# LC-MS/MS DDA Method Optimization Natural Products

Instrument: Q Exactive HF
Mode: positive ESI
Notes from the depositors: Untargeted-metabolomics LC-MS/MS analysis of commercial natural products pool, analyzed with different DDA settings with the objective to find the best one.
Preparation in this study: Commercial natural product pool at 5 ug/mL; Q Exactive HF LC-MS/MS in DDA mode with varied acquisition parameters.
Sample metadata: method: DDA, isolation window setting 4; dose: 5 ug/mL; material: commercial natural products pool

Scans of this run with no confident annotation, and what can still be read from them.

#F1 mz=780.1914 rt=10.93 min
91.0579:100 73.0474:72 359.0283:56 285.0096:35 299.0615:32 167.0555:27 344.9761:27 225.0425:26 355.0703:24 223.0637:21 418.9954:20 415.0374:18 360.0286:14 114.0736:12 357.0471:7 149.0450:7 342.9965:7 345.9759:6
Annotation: Reads as siloxane background ion.

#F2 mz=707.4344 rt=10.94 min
675.4080:100[C36H60NaO10+] 676.4113:35 707.4332:26[precursor] 461.2872:14[C25H42NaO6+] 443.2766:11[C25H40NaO5+] 657.3975:8 483.3086:7[C28H44NaO5+] 677.4139:6 75.0434:4[C3H7O2+] 91.0579:3 581.3812:3 493.3130:3 462.2897:3 444.2821:3 658.4016:3 563.3712:3 299.0603:3 475.3043:2
Annotation: [M+Na]+ of C37H64O11; a weak lead is CCC1(C2OC(C3OC(CO)(OC)C(C)CC3C)CC2C)CCC(C2(C)CCC3(CC(O)C(C)C(C(C)C(OC)C(C)C(=O)O)O3)O2)O1 or something close to it. Likely class: Fatty Acyls.
Candidates for C37H64O11 [M+Na]+, with the chance of each: CCC1(C2OC(C3OC(CO)(OC)C(C)CC3C)CC2C)CCC(C2(C)CCC3(CC(O)C(C)C(C(C)C(OC)C(C)C(=O)O)O3)O2)O1: 19%; CCC1(C2OC(C3OC(O)(CO)C(C)CC3C)CC2C)CCC(C2(C)CCC3(CC(O)C(C)C(C(C)C(OC)C(C)C(=O)OC)O3)O2)O1: 16%; Kijimicin, CCC(O)C1(C)CC(C)C(O)(C2CC(C)C(C3(C)CCC(C4CCC5(O4)OC(C(C)C(OC)C(C)C(=O)O)C(C)C(OC)C5C)O3)O2)O1: 7%; CCC1(C2CCC(CC)(C3OC(C4OC(O)(CO)C(C)CC4C)CC3C)O2)CCC2(CC(O)C(C)C(C(C)C(OC)C(C)C(=O)O)O2)O1: 4%; something else: 54%

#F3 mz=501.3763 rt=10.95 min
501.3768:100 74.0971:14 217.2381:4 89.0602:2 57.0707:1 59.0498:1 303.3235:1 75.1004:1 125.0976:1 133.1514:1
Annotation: The ion is C26H54NaO7+. Another ion of the same compound would help confirm this.

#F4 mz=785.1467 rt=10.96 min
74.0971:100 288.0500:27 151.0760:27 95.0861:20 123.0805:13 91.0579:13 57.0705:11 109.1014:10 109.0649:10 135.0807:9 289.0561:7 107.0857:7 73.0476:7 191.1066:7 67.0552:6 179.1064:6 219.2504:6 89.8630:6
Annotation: By mass alone: 151.0760 C9H11O2+, 135.0807 C9H11O+, 123.0805 C8H11O+, 109.1014 C8H13+, 109.0649 C7H9O+, 107.0857 C8H11+, 95.0861 C7H11+.

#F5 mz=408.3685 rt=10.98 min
74.0971:100 89.0602:96 125.0963:70[C8H13O+] 149.0962:57[C10H13O+] 107.0860:38[C8H11+] 167.1067:36[C10H15O2+] 57.0706:29[C4H9+] 133.0858:27 265.1784:21 93.0704:20[C7H9+] 195.1229:19[C8H19O5+] 121.1013:19[C9H13+] 71.0860:18[C5H11+] 165.1274:18[C11H17O+] 123.0804:14[C8H11O+] 95.0857:14[C7H11+] 85.1016:13[C6H13+] 109.1013:11[C8H13+]
Annotation: Tentative composition C22H50NO5+.

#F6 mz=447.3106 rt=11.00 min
125.0963:100[C8H13O+] 149.0963:65[C10H13O+] 107.0859:53[C8H11+] 74.0970:41 111.0809:20[C7H11O+] 167.1065:19[C10H15O2+] 83.0497:18[C5H7O+] 123.0808:16[C8H11O+] 121.1017:13[C9H13+] 83.0862:11[C6H11+] 265.1802:10[C16H25O3+] 109.0653:10[C7H9O+] 55.0550:10[C4H7+] 69.0342:10[C4H5O+] 247.1699:9[C16H23O2+] 109.1016:9[C8H13+] 95.0863:8[C7H11+] 139.1121:8[C9H15O+]
Annotation: Tentative composition C27H43O5+.

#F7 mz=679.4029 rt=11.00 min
679.4028:100[precursor] 661.3921:51[C35H58NaO10+] 447.2716:24[C24H40NaO6+] 465.2824:21[C24H42NaO7+] 662.3957:17 487.3033:9[C27H44NaO6+] 567.3663:6 448.2752:6 585.3766:5[C33H54NaO7+] 466.2857:5 643.3819:4 429.2616:4[C24H38NaO5+] 663.3989:3 603.3862:2[C33H56NaO8+] 469.2928:2[C27H42NaO5+] 488.3065:2 197.0787:2 527.3333:2
Annotation: [M+Na]+ of C35H60O11; a weak lead is Monensin B, COC(C(C)C(=O)O)C(C)C1OC2(CCC(C)(C3CCC(C)(C4OC(C5OC(O)(CO)C(C)CC5C)CC4C)O3)O2)CC(O)C1C or something close to it. Likely class: Fatty Acyls.
Candidates for C35H60O11 [M+Na]+, with the chance of each: Monensin B, COC(C(C)C(=O)O)C(C)C1OC2(CCC(C)(C3CCC(C)(C4OC(C5OC(O)(CO)C(C)CC5C)CC4C)O3)O2)CC(O)C1C: 43%; something else: 57%

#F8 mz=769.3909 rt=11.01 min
74.0971:100[C4H12N+] 151.0755:89[C9H11O2+] 123.0807:55[C8H11O+] 95.0861:50[C7H11+] 107.0859:38[C8H11+] 163.1118:27[C11H15O+] 273.0627:27[C14H11NO5+•] 272.0555:26[C14H10NO5+] 179.1068:26[C11H15O2+] 109.0651:24[C7H9O+] 111.0808:19[C7H11O+] 135.0807:18[C9H11O+] 93.0705:17[C7H9+] 109.1016:16[C8H13+] 95.0495:16[C6H7O+] 161.0962:16[C11H13O+] 137.0961:14[C9H13O+] 57.0706:13[C4H9+]
Annotation: [M+H]+ of C41H56N2O12; a weak lead is CCCNCc1c2c(O)c3c(O)c(C)c4c(c3c1O)C(=O)C(C)(OC=CC(OC)C(C)C(OC(C)=O)C(C)C(O)C(C)C(O)C(C)C=CC=C(C)C(=O)N2)O4 or something close to it.
Candidates for C41H56N2O12 [M+H]+, with the chance of each: CCN(CC)C(=O)COc1cc2c(O)c3c(O)c(C)c4c(c13)C(=O)C(C)(OC=CC(OC)C(C)C(O)C(C)C(O)C(C)C(O)C(C)C=CC=C(C)C(=O)N2)O4: 29%; CCCNCc1c2c(O)c3c(O)c(C)c4c(c3c1O)C(=O)C(C)(OC=CC(OC)C(C)C(OC(C)=O)C(C)C(O)C(C)C(O)C(C)C=CC=C(C)C(=O)N2)O4: 7%; something else: 64%

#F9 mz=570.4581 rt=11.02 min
89.0602:100[C4H9O2+] 133.0861:50[C6H13O3+] 74.0970:42 149.0958:26[C10H13O+] 125.0965:19[C8H13O+] 167.1070:17[C10H15O2+] 107.0860:17[C8H11+] 123.0808:12[C8H11O+] 217.1710:12 109.1013:11[C8H13+] 177.1125:10[C8H17O4+] 139.0755:10[C8H11O2+] 111.0809:9[C7H11O+] 57.0705:9[C4H9+] 95.0860:9[C7H11+] 121.1013:8[C9H13+] 165.0912:7[C10H13O2+] 69.0341:7[C4H5O+]
Annotation: Tentative composition C29H64NO9+. Likely class: Organooxygen compounds. A better scan would help confirm this.

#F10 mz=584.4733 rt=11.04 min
149.0961:100[C10H13O+] 89.0602:43[C4H9O2+] 125.0963:32[C8H13O+] 107.0859:30[C8H11+] 74.0971:25 123.0806:19[C8H11O+] 133.0859:17[C6H13O3+] 109.1015:15[C8H13+] 95.0860:15[C7H11+] 85.0289:14[C4H5O2+] 121.1015:12[C9H13+] 109.0650:12[C7H9O+] 133.1011:12[C10H13+] 161.0964:11[C11H13O+] 111.0808:11[C7H11O+] 119.0859:10[C9H11+] 57.0343:9[C3H5O+] 93.0702:9[C7H9+]
Annotation: The ion is C30H66NO9+. A better scan would help confirm this.

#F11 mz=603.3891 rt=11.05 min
125.0963:100[C8H13O+] 149.0962:84[C10H13O+] 107.0859:59[C8H11+] 123.0807:20[C8H11O+] 85.0290:19[C4H5O2+] 133.1013:19[C10H13+] 161.0962:19[C11H13O+] 109.0652:18[C7H9O+] 167.1067:18[C10H15O2+] 111.0808:18[C7H11O+] 95.0860:16[C7H11+] 109.1015:16[C8H13+] 247.1693:13[C16H23O2+] 121.1014:12[C9H13+] 163.1119:12[C11H15O+] 121.0651:12[C8H9O+] 83.0861:11[C6H11+] 151.1120:11[C10H15O+]
Annotation: Tentative composition C35H55O8+.

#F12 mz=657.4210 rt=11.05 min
74.0971:100 125.0964:87[C8H13O+] 89.0603:72[C4H9O2+] 149.0965:33[C10H13O+] 265.1798:31[C16H25O3+] 133.0861:29[C6H13O3+] 73.0292:27[C3H5O2+] 57.0706:24[C4H9+] 107.0860:24[C8H11+] 71.0863:16[C5H11+] 247.1692:14[C16H23O2+] 167.1069:14[C10H15O2+] 447.3100:12[C27H43O5+] 85.1020:11[C6H13+] 305.2120:11[C19H29O3+] 95.0860:9[C7H11+] 123.0806:9[C8H11O+] 177.1118:8[C8H17O4+]
Annotation: The ion is C35H61O11+.

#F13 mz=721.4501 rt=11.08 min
689.4233:100[C37H62NaO10+] 690.4268:37 461.2874:11[C25H42NaO6+] 443.2773:10[C25H40NaO5+] 671.4126:7 691.4277:7 660.2731:7 74.0971:6 100.0761:5 661.2778:5 483.3076:5[C28H44NaO5+] 575.2451:5 574.2351:4 595.3985:4 475.3047:3 462.2915:3 296.0490:3 457.2914:3
Annotation: Tentative composition C38H66NaO11+.

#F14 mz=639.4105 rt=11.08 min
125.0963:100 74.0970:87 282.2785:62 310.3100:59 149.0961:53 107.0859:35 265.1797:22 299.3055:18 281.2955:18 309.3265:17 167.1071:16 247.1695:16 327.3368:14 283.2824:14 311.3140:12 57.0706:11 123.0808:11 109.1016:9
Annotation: Tentative composition C35H59O10+. Another ion of the same compound would help confirm this. Some main peaks are unassigned, so the spectrum may be mixed.

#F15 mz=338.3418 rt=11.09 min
83.0861:100[C6H11+] 69.0705:97[C5H9+] 97.1017:81[C7H13+] 57.0706:79[C4H9+] 71.0862:55[C5H11+] 95.0861:51[C7H11+] 81.0704:46[C6H9+] 55.0550:36[C4H7+] 109.1016:34[C8H13+] 114.0915:31[C6H12NO+] 135.1170:31[C10H15+] 338.3413:31[precursor] 144.0809:30 111.1173:30[C8H15+] 74.0971:27[C4H12N+] 85.1019:26[C6H13+] 93.0703:25[C7H9+] 67.0549:25[C5H7+]
Annotation: Ion C22H44NO+, likely [M+H]+ of C22H43NO; structure open.
